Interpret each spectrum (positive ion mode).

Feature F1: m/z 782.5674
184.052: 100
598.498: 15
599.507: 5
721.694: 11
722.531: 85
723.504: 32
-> Ion formula probably C44H81NO8P+. A better scan would help confirm this. RT 19.3 min.

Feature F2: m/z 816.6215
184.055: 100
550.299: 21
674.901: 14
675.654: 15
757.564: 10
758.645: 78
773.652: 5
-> Ion formula probably C44H87N3O8P+. This ion alone may not settle the call. RT 19.4 min.

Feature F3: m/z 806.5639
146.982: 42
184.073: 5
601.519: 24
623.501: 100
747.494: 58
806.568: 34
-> Probably PC 36:3, C44H82NO8P, as [M+Na]+. RT 19.7 min.
Peak assignments: 806.568 C44H82NNaO8P+ (precursor); 747.494 C41H73NaO8P+ (C3H9N lost); 146.982 C2H5NaO4P+

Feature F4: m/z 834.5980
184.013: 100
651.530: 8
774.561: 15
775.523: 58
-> Ion formula probably C48H85NO8P+. A better scan would help confirm this. RT 19.9 min.
Peak assignments: 775.523 C45H76O8P+ (C3H9N lost); 651.530 C36H76O7P+

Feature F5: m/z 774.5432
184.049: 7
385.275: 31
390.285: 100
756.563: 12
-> Ion formula probably C45H77NO7P+. RT 19.9 min.

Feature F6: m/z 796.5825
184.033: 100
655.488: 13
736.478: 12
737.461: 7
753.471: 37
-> The ion is C45H83NO8P+. A better scan would help confirm this. RT 20.0 min.

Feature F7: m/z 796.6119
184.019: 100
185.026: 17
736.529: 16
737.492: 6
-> Ion formula probably C46H85NO7P+. The selected precursor is its M+2 isotope peak. RT 20.1 min.

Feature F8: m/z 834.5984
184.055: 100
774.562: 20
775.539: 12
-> Ion formula probably C48H85NO8P+. A better scan would help confirm this. Much of the strong signal is not assigned to this ion. RT 20.3 min.

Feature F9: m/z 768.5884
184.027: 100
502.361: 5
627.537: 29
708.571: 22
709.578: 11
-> Ion formula probably C44H83NO7P+. A better scan would help confirm this. RT 20.4 min.

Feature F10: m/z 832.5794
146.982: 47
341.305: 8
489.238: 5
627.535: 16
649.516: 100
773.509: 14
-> Tentatively the lipid PC 38:4 (C46H84NO8P, [M+Na]+). RT 20.8 min.
Peak assignments: 773.509 C43H75NaO8P+ (C3H9N lost); 627.535 C41H71O4+; 489.238 C25H39NaO6P+; 341.305 C21H41O3+; 146.982 C2H5NaO4P+

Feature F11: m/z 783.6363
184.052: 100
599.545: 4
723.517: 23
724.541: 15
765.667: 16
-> Probably SM 40:3;O2, C45H87N2O6P, as [M+H]+. A better scan would help confirm this. RT 20.8 min.

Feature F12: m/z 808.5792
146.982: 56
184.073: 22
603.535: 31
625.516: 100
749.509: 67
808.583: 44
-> Ion formula probably C44H84NNaO8P+. Class: Glycerophospholipids. RT 21.1 min.
Peak assignments: 808.583 C44H84NNaO8P+ (precursor); 749.509 C41H75NaO8P+ (C3H9N lost); 146.982 C2H5NaO4P+

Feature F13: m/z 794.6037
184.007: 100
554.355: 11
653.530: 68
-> Ion formula probably C46H85NO7P+. RT 21.2 min.

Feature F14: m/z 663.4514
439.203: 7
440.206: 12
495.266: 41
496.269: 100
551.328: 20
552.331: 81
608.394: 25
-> [M+H]+ of C42H63O4P, probably Tris(2,4-di-tert-butylphenyl)phosphate, CC(C)(C)c1ccc(OP(=O)(Oc2ccc(C(C)(C)C)cc2C(C)(C)C)Oc2ccc(C(C)(C)C)cc2C(C)(C)C)c(C(C)(C)C)c1. RT 21.2 min.

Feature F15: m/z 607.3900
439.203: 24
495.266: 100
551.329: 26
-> Likely formula C38H55O4P ([M+H]+, ion C38H56O4P+). Class: Organic phosphoric acids and derivatives. RT 21.2 min.
Peak assignments: 551.329 C34H48O4P+ (C4H8 lost); 495.266 C30H40O4P+; 439.203 C26H32O4P+
Chance of each structure for C38H55O4P [M+H]+: 0.16 CC(C)(C)c1ccc(OP(=O)(Oc2ccc(C(C)(C)C)cc2C(C)(C)C)Oc2ccc(C(C)(C)C)cc2C(C)(C)C)cc1 (in silico); 0.04 (2-tert-butylphenyl) bis(2,4-ditert-butylphenyl) phosphate, CC(C)(C)c1ccc(OP(=O)(Oc2ccccc2C(C)(C)C)Oc2ccc(C(C)(C)C)cc2C(C)(C)C)c(C(C)(C)C)c1; 0.80 other

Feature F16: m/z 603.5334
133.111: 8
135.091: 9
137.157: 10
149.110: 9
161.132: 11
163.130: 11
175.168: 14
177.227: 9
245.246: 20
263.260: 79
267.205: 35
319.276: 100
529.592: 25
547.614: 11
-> Ion formula probably C39H71O4+. Much of the strong signal is not assigned to this ion. RT 21.4 min.

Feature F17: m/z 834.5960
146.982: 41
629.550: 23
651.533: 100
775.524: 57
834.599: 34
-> Ion formula probably C46H86NNaO8P+. Class: Glycerophospholipids. RT 21.4 min.
Peak assignments: 834.599 C46H86NNaO8P+ (precursor); 775.524 C43H77NaO8P+ (C3H9N lost); 146.982 C2H5NaO4P+

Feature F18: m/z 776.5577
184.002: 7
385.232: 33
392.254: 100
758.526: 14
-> Ion formula probably C45H79NO7P+. A better scan would help confirm this. RT 21.5 min.

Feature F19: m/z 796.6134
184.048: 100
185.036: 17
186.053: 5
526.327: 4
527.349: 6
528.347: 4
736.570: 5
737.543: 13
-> Ion formula probably C46H85NO7P+. The selected precursor is its M+2 isotope peak. RT 21.6 min.

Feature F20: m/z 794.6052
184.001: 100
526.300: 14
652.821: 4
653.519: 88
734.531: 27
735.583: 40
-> Ion formula probably C46H85NO7P+. A better scan would help confirm this. RT 21.7 min.

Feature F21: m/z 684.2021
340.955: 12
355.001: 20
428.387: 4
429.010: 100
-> Likely siloxane background ion. A better scan would help confirm this. RT 21.7 min.

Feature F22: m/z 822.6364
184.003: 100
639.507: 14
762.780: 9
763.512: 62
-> Ion formula probably C48H89NO7P+. A better scan would help confirm this. RT 21.7 min.

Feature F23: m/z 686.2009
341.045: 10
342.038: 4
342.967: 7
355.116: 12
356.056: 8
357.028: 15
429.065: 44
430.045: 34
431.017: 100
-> Likely siloxane background ion. A better scan would help confirm this. RT 21.8 min.

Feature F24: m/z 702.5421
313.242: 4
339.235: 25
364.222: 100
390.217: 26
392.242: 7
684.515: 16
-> The ion is C39H77NO7P+. A better scan would help confirm this. RT 21.8 min.

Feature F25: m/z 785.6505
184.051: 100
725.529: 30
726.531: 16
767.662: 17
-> Probably SM 40:2;O2, C45H89N2O6P, as [M+H]+. RT 22.0 min.

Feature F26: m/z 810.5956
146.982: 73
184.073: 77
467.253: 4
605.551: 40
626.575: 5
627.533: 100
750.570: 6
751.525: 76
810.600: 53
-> Ion formula probably C44H86NNaO8P+. A better scan would help confirm this. RT 22.1 min.
Peak assignments: 810.600 C44H86NNaO8P+ (precursor); 751.525 C41H77NaO8P+ (C3H9N lost); 605.551 C39H73O4+; 467.253 C23H41NaO6P+; 146.982 C2H5NaO4P+

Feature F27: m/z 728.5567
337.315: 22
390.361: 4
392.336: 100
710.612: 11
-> Ion formula probably C41H79NO7P+. RT 22.1 min.

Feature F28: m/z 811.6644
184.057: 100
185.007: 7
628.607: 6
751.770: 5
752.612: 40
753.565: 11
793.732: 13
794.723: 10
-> Ion formula probably C47H92N2O6P+. A better scan would help confirm this. Much of the strong signal is not assigned to this ion. RT 22.2 min.

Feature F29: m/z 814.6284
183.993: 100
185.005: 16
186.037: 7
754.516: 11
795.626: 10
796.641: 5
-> Ion formula probably C46H89NO8P+. A better scan would help confirm this. RT 22.2 min.

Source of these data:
Mass spectrometer: LTQ Velos ETD
Method: LC-MS/MS lipidomics positive mode
Run type: pooled QC
Title: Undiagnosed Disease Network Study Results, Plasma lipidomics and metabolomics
